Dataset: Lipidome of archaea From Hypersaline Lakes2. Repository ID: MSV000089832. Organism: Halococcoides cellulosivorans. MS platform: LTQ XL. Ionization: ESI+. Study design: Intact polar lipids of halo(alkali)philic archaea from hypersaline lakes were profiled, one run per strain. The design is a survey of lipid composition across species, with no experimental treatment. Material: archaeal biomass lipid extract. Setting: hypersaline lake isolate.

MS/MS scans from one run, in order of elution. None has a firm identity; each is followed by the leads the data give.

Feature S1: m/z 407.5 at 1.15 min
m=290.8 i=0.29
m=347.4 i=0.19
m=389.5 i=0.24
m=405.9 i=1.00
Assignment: Likely inorganic or metal-containing ion.

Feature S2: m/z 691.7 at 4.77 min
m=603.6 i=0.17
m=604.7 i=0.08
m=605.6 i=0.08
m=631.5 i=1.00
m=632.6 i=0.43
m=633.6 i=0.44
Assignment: Likely inorganic or metal-containing ion.

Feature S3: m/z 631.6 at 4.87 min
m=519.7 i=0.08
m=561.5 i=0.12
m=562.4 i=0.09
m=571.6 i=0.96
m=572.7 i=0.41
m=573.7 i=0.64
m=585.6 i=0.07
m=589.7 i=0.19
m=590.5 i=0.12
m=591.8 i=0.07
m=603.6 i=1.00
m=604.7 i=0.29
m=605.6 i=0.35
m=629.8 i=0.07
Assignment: Likely inorganic or metal-containing ion.

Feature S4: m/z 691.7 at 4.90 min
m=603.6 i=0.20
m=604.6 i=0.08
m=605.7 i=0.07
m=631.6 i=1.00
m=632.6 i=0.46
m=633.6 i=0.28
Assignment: Likely inorganic or metal-containing ion.

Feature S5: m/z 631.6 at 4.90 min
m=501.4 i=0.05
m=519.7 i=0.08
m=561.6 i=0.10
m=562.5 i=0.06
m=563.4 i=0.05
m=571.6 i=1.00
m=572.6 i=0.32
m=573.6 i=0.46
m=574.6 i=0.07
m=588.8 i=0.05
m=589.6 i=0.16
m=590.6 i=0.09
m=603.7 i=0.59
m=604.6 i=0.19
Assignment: Likely inorganic or metal-containing ion.

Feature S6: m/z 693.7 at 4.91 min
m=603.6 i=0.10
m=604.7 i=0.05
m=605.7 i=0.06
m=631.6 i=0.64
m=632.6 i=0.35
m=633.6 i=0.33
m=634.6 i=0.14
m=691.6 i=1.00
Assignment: Likely inorganic or metal-containing ion.

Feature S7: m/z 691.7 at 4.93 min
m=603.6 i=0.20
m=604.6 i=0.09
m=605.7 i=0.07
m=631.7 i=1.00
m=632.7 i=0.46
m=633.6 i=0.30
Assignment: Likely inorganic or metal-containing ion.

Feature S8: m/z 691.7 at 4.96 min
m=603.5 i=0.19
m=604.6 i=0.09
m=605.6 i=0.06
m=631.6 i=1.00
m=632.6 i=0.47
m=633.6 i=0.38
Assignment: Likely inorganic or metal-containing ion.

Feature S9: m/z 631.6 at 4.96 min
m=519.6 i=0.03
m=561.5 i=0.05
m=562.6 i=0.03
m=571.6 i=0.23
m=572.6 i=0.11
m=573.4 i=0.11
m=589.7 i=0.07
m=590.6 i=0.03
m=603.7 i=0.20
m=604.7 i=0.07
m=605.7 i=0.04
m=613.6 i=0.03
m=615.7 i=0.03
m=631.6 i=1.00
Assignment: Likely inorganic or metal-containing ion.

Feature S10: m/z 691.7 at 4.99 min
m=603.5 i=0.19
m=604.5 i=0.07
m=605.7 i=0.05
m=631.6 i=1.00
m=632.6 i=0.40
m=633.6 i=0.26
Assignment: Likely inorganic or metal-containing ion.

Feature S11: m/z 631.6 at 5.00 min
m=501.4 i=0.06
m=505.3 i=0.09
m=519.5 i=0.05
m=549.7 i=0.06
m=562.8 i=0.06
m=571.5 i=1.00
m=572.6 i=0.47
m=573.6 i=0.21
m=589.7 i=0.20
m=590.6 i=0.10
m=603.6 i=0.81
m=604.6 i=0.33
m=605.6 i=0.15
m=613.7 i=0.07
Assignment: Likely inorganic or metal-containing ion.

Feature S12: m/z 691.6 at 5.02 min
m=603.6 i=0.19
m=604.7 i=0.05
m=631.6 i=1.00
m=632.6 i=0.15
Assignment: Likely inorganic or metal-containing ion.

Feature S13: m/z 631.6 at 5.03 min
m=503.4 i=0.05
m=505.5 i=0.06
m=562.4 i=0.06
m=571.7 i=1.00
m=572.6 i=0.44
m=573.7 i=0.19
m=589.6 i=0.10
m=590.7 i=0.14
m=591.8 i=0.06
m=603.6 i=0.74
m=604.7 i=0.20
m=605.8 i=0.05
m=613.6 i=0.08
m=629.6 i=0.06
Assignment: Likely inorganic or metal-containing ion.

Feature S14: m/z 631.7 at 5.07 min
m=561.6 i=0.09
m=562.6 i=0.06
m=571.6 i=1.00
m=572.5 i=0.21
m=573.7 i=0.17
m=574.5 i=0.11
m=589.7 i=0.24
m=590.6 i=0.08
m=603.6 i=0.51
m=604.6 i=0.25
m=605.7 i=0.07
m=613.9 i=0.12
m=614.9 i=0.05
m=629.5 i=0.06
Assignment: Likely inorganic or metal-containing ion.

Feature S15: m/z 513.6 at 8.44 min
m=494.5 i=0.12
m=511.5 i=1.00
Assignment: Likely inorganic or metal-containing ion.

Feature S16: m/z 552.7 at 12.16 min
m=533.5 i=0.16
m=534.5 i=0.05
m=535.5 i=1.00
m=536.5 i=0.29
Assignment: Likely inorganic or metal-containing ion.

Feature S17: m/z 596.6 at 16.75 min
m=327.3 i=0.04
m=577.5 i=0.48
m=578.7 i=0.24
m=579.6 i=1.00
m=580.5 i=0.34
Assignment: Likely inorganic or metal-containing ion.

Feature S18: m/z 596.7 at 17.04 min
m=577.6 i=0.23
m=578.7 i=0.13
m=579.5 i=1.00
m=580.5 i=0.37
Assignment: Likely inorganic or metal-containing ion.

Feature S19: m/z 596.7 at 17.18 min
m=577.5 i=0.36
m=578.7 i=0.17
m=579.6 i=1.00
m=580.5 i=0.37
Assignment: Likely inorganic or metal-containing ion.

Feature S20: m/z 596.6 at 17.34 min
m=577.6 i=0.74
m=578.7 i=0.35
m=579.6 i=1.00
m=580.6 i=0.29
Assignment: Likely inorganic or metal-containing ion.

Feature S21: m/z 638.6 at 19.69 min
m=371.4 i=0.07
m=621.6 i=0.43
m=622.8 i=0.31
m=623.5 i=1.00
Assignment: Likely inorganic or metal-containing ion.

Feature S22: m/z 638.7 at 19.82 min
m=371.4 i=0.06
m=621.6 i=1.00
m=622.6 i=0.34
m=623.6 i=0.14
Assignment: Likely inorganic or metal-containing ion.

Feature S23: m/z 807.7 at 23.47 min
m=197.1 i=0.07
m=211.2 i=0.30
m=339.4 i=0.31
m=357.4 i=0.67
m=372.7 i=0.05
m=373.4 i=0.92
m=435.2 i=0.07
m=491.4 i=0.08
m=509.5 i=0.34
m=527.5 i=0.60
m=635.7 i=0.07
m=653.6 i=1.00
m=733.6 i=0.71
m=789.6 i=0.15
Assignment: Ion formula probably C44H92N2O8P+.

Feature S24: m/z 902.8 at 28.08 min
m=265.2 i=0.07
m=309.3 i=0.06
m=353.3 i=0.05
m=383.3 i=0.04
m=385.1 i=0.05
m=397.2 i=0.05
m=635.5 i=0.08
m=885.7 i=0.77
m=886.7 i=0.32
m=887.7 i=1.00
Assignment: Ion formula probably C57H108NO6+. A better scan would help confirm this.

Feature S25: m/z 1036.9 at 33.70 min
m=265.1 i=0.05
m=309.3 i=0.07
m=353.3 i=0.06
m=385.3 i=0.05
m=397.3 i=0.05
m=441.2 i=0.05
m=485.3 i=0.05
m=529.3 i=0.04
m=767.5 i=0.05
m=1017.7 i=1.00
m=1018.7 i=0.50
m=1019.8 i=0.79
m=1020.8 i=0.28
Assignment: Ion formula probably C67H122NO6+.

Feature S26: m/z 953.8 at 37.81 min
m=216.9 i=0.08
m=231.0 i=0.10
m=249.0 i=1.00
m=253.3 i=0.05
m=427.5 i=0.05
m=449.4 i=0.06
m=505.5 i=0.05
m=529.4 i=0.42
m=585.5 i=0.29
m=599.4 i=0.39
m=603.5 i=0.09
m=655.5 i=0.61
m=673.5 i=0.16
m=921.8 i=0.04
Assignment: Ion formula probably C61H102NaO6+. A better scan would help confirm this.

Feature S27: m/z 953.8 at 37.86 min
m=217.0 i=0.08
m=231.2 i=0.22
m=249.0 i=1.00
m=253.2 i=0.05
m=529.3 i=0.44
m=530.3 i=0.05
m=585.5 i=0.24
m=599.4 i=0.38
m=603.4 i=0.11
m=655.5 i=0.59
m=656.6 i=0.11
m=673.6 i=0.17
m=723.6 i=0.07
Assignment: Ion formula probably C61H102NaO6+. A better scan would help confirm this.

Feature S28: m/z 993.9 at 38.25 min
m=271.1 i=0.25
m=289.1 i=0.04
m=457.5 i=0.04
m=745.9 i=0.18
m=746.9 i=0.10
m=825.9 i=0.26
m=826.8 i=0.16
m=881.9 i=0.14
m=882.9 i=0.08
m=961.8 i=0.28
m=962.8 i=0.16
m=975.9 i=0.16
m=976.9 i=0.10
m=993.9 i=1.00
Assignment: Ion formula probably C65H117O6+.

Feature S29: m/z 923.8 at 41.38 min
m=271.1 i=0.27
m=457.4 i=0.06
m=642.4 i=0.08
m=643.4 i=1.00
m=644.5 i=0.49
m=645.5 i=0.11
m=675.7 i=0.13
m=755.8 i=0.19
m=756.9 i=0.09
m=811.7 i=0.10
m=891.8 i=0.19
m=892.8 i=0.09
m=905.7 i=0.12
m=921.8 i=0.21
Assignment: Ion formula probably C61H111O5+.
